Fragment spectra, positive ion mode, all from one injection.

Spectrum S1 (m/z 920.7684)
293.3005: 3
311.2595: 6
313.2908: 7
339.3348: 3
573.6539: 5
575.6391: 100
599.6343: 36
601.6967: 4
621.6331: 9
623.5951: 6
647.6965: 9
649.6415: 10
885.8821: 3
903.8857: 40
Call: Tentative composition C59H102NO6+. Retention 4169 s.

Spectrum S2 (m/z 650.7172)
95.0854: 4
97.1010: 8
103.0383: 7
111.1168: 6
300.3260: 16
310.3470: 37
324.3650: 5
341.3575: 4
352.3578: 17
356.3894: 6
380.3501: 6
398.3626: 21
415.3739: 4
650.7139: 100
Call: Low-mass fragments fit 111.1168 C8H15+, 103.0383 C4H7O3+, 97.1010 C7H13+, 95.0854 C7H11+. Retention 4205 s.

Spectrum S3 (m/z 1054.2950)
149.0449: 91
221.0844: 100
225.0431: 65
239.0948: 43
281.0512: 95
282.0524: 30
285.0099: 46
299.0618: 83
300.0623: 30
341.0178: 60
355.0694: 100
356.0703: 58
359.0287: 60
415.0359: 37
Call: No annotation. Retention 4093 s.

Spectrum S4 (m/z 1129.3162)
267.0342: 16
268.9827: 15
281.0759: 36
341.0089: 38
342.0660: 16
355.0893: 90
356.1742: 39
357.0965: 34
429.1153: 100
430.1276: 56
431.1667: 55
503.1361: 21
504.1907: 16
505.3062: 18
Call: Likely siloxane background ion. A better scan would help confirm this. Confidence 0.93. Retention 4132 s.

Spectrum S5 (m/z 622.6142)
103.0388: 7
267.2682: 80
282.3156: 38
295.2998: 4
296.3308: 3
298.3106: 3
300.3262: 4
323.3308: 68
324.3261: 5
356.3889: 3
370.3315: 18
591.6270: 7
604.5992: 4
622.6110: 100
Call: Tentative composition C40H80NO3+. A better scan would help confirm this. Confidence 0.58. Retention 4135 s.
Peak formulas, by exact mass: m/z 103.0388 C4H7O3+; m/z 267.2682 C18H35O+; m/z 282.3156 C19H40N+; m/z 295.2998 C20H39O+; m/z 300.3262 C19H42NO+; m/z 323.3308 C22H43O+; m/z 324.3261 C21H42NO+; m/z 356.3889 C23H50NO+; m/z 370.3315 C22H44NO3+; m/z 622.6110 precursor

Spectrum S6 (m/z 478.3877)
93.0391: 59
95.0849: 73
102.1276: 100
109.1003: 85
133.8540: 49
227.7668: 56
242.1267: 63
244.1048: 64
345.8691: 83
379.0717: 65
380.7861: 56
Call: Tentative composition C29H52NO4+. Retention 4115 s.

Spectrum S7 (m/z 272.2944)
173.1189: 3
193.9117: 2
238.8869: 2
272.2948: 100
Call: Tentative composition C17H38NO+. A better scan would help confirm this. Retention 4124 s.

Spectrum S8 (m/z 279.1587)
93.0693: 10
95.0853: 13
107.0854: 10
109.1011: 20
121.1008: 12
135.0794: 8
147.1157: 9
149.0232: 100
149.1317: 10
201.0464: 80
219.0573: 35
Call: Likely formula C16H22O4 ([M+H]+, ion C16H23O4+). Likely class: Benzene and substituted derivatives. Confidence 0.96. Retention 4105 s.
Peak formulas, by exact mass: m/z 93.0693 C7H9+; m/z 95.0853 C7H11+; m/z 107.0854 C8H11+; m/z 109.1011 C8H13+; m/z 121.1008 C9H13+; m/z 135.0794 C9H11O+; m/z 147.1157 C11H15+; m/z 149.0232 C8H5O3+; m/z 149.1317 C11H17+
Candidates for C16H22O4 [M+H]+, with the chance of each: 0.30 Dibutyl phthalate, CCCCOC(=O)c1ccccc1C(=O)OCCCC; 0.07 Diisobutyl phthalate, CC(C)COC(=O)c1ccccc1C(=O)OCC(C)C; 0.63 not listed

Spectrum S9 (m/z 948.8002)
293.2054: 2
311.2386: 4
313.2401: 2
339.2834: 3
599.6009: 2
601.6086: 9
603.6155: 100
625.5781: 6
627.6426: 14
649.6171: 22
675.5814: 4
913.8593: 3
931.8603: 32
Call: Tentative composition C61H106NO6+. Retention 4212 s.

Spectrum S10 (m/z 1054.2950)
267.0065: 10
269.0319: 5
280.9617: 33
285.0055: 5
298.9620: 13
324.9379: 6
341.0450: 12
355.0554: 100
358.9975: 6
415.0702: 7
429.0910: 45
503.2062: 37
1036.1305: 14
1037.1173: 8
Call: Likely siloxane background ion. A better scan would help confirm this. Confidence 0.93. Retention 4095 s.

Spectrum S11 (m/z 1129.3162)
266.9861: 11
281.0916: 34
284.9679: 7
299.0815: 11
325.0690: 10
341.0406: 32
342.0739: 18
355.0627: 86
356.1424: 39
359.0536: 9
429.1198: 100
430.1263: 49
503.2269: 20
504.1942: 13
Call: Likely siloxane background ion. A better scan would help confirm this. Confidence 0.93. Retention 4133 s.

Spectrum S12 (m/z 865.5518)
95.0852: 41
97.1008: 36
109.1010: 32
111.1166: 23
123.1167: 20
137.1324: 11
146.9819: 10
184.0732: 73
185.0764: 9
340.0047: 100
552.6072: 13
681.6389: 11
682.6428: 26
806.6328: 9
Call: Low-mass fragments fit 137.1324 C10H17+, 123.1167 C9H15+, 111.1166 C8H15+, 109.1010 C8H13+, 97.1008 C7H13+, 95.0852 C7H11+. Retention 4170 s.

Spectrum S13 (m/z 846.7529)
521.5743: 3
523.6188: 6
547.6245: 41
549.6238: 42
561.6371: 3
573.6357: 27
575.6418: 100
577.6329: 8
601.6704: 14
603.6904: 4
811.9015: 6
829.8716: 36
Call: Tentative composition C53H100NO6+. A better scan would help confirm this. Retention 4190 s.

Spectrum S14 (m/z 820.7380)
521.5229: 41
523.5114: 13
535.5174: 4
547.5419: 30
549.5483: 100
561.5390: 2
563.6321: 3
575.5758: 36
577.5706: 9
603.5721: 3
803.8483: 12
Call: Tentative composition C51H98NO6+. Confidence 0.61. Retention 4178 s.
Peak formulas, by exact mass: m/z 575.5758 C39H75O2+

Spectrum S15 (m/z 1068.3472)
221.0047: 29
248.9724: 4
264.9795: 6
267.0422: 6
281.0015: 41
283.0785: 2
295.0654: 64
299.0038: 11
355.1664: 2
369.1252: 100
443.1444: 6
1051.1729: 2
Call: Likely siloxane background ion. A better scan would help confirm this. Confidence 0.93. Retention 4127 s.

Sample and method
Organism or sample type: Homo sapiens
MS platform: LTQ Orbitrap Velos
Preparation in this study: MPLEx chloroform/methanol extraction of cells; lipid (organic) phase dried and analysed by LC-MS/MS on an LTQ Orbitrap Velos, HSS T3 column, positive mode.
Treatment: mock infection (no virus)
Method: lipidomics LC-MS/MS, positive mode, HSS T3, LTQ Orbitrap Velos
Time: 12 h
Material: primary lung fibroblasts
Dataset: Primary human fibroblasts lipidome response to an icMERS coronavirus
